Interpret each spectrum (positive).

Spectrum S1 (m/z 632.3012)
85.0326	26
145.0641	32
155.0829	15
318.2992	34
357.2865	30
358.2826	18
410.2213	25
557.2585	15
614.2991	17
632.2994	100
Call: Not annotated. tR 408 s.

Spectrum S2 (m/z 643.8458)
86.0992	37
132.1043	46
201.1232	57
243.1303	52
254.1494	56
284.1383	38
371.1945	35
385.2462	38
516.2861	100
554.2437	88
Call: Unknown. tR 280 s.

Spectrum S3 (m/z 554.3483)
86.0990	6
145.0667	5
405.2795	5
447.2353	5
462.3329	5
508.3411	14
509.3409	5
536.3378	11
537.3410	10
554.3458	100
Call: No confident match or formula. tR 400 s.

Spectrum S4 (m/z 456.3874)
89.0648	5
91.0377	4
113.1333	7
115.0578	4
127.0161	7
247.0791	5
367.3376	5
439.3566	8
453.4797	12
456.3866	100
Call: Small ions: 113.1333 C8H17+. tR 739 s.

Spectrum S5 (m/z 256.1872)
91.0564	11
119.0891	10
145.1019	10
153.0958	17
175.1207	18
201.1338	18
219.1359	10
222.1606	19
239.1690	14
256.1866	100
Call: Unknown. tR 275 s.

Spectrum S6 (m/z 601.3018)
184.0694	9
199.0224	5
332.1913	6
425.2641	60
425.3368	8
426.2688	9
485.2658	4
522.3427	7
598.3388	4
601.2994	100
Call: Ion formula probably C31H46NaO10+. Another ion of the same compound would help confirm this. tR 477 s.

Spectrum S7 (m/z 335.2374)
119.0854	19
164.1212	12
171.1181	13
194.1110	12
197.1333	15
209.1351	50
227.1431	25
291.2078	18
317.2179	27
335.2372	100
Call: Ion formula probably C24H31O+. Another ion of the same compound would help confirm this. tR 321 s.

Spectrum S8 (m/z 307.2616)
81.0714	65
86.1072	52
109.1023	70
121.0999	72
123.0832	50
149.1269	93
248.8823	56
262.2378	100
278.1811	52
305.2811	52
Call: Ion formula probably C18H36NaO2+. Another ion of the same compound would help confirm this. Much of the strong signal is not assigned to this ion. tR 676 s.

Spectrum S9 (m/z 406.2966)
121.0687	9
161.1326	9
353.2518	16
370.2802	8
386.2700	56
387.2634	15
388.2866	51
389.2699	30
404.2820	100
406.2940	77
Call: Tentative formulas, best first: C24H40NO4+ (47% of fragment height). Assuming C24H40NO4+: peaks explained: 389.2699 C24H37O4+, 388.2866 C24H38NO3+, 161.1326 C12H17+. Losses from the precursor: H2O to 388.2866. tR 287 s.

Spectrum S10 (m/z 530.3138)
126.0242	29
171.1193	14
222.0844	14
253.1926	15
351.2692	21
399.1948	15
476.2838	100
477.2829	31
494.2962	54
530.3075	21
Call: Ion formula probably C27H48NO7S+. tR 301 s.

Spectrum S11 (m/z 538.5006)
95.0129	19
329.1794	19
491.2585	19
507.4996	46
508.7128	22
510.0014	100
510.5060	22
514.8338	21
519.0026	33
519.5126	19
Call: Losses from the precursor: CO to 510.5060. Small ions: 95.0129 C5H3O2+. tR 897 s.

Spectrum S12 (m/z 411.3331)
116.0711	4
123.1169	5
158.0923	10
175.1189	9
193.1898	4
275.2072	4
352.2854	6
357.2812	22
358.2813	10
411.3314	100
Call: Small ions: 123.1169 C9H15+, 116.0711 C5H10NO2+. tR 407 s.

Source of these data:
Sample origin: Mus musculus
Instrument: maXis
Sample metadata: health: SI, NASH, obese, CD8KO; antibiotics: none; treatment: high-fat diet; strain: C57Bl/6; genotype: Cd8a knockout; material: feces; time: 11 months; extract: ethanol-water (9:1); method: reverse phase C18, ESI positive, maXis Impact HD
Title: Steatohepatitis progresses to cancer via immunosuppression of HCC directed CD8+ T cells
